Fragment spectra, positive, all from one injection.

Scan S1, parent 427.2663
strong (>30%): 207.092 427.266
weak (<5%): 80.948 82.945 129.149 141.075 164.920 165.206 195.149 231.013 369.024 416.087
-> Best ion formula, uncertain: C21H40NaO7+. This ion alone may not settle the call. Eluted at 3.9 min.

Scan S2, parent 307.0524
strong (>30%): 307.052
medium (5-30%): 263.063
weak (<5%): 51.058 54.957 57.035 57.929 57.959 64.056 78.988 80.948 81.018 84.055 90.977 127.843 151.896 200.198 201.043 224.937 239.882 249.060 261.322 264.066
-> Neutral losses: CO2 to 263.063. Small ions: 84.055 C3H6N3+. Eluted at 3.9 min.

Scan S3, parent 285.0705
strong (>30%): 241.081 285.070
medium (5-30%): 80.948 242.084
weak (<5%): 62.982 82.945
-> Likely inorganic or metal-containing ion. A better scan would help confirm this. Eluted at 3.9 min.

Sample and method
Source: Homo sapiens
Mass spectrometer: Q Exactive
Material: blood plasma
Title: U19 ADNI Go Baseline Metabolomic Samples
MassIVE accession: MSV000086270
